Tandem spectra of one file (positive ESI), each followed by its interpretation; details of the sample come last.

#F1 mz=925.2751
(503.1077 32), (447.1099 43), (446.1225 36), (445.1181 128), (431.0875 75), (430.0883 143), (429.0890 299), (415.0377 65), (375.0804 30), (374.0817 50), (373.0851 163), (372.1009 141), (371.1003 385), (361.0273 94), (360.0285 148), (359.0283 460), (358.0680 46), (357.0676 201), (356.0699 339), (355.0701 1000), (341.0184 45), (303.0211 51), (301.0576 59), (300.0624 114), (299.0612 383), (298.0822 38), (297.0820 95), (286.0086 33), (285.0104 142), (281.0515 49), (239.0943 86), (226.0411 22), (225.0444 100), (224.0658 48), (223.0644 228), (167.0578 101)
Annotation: Likely siloxane background ion. Retention 591 s.

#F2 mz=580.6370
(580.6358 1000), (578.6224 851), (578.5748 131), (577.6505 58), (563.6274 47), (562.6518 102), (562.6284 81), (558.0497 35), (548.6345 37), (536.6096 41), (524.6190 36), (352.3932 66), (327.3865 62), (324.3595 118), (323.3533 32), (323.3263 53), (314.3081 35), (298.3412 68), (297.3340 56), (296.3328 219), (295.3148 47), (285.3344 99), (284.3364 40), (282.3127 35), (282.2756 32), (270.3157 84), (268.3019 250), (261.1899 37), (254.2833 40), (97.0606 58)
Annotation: Candidate ion formulas, none certain: C39H82NO+ (score 0.67, explains 43%). If right, neutral C39H81NO, [M+H]+. Under C39H82NO+: assigned ions: 562.6284 C39H80N+, 352.3932 C24H50N+, 296.3328 C20H42N+, 270.3157 C18H40N+, 268.3019 C18H38N+. Retention 489 s.

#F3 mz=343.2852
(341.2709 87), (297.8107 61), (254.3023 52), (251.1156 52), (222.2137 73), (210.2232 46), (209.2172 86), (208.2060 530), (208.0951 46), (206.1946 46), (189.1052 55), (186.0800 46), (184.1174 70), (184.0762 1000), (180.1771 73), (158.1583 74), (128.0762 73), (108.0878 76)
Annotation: Candidate ion formulas, none certain: C21H35N4+ (score 0.14, explains 44%). Retention 500 s.

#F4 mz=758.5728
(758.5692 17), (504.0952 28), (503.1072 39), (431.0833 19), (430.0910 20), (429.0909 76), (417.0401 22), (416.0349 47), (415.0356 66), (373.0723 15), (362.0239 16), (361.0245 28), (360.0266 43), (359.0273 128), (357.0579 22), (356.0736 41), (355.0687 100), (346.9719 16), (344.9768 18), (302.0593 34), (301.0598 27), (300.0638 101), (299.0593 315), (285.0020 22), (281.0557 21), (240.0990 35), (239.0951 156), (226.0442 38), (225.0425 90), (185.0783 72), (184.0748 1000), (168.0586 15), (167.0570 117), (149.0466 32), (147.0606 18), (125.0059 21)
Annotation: Ion C42H81NO8P+, likely [M+H]+ of C42H80NO8P; structure open. Retention 693 s.
Assigned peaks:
  758.5692: precursor
  239.0951: C15H13NO2+•
  184.0748: C5H15NO4P+

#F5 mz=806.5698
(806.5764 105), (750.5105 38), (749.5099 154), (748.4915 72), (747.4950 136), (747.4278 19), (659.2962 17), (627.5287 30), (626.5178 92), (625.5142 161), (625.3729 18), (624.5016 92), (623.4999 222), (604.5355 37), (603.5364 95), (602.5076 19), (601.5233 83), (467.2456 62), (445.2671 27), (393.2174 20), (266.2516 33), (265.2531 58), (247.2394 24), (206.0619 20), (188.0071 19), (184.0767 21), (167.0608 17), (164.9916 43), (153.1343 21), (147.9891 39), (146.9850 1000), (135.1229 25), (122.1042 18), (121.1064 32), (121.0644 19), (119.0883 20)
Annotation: Ion formula probably C46H81NO8P+. Likely class: Glycerophospholipids. Retention 713 s.
Assigned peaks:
  806.5764: precursor
  749.5099: C43H74O8P+ loss of C3H7N
  748.4915: C42H71NO8P+ loss of C4H10
  747.4950: C43H72O8P+ loss of C3H9N
  603.5364: C39H71O4+
  601.5233: C39H69O4+
  265.2531: C18H33O+
  146.9850: C4H4O4P+

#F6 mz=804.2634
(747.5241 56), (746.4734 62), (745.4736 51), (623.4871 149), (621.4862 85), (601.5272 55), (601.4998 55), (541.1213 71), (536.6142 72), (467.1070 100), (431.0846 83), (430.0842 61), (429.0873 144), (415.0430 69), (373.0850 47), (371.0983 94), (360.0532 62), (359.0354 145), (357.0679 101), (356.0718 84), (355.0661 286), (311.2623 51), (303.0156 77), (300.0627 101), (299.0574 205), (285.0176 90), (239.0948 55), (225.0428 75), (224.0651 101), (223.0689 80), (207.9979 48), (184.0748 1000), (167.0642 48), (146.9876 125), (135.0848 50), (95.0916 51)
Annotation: Likely siloxane background ion. A better scan would help confirm this. Retention 540 s.

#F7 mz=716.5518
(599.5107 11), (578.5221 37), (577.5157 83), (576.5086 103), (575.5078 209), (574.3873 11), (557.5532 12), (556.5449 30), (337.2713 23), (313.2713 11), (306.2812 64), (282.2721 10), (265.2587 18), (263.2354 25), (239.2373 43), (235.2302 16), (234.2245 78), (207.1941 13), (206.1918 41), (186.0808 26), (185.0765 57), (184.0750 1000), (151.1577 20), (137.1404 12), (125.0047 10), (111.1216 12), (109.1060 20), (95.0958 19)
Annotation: Ion C40H79NO7P+, likely [M+H]+ of C40H78NO7P; structure open. Retention 514 s.
Assigned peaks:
  575.5078: C37H67O4+ loss of C3H12NO3P
  306.2812: C20H36NO+
  239.2373: C16H31O+
  234.2245: C16H28N+
  206.1918: C14H24N+
  184.0750: C5H15NO4P+

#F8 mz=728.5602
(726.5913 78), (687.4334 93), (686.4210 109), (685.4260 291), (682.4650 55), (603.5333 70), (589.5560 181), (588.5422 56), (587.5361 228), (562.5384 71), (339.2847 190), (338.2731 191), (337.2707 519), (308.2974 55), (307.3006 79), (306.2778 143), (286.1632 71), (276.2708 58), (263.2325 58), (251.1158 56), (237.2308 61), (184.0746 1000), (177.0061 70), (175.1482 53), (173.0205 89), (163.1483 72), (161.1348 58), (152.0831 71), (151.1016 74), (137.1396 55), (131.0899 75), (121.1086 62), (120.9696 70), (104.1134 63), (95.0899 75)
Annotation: Ion formula probably C41H79NO7P+. Retention 600 s.
Assigned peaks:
  589.5560: C39H73O3+ loss of C2H6NO4P
  308.2974: C20H38NO+
  307.3006: C21H39O+
  276.2708: C19H34N+
  184.0746: C5H15NO4P+
  175.1482: C13H19+
  173.0205: C3H10O6P+
  163.1483: C12H19+
  120.9696: C2H2O4P+

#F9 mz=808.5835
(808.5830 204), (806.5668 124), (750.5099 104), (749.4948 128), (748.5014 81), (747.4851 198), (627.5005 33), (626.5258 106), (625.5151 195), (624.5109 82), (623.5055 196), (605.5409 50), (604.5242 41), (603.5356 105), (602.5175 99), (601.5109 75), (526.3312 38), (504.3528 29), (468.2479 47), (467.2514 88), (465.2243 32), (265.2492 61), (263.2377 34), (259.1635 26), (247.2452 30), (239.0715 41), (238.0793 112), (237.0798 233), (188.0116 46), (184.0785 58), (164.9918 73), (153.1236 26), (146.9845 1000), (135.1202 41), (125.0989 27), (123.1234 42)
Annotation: Likely the lipid PC O-38:6;O (C46H82NO8P, [M+H]+). Retention 651 s.
Assigned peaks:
  808.5830: precursor
  750.5099: C42H73NO8P+ loss of C4H10
  626.5258: C37H73NO4P+ loss of C9H10O4
  603.5356: C39H71O4+
  602.5175: C38H68NO4+
  239.0715: C15H11O3+
  237.0798: C15H11NO2+•
  188.0116: C6H7NO4P+
  146.9845: C4H4O4P+

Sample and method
MS platform: impact
Sample metadata: run type: blank
Dataset: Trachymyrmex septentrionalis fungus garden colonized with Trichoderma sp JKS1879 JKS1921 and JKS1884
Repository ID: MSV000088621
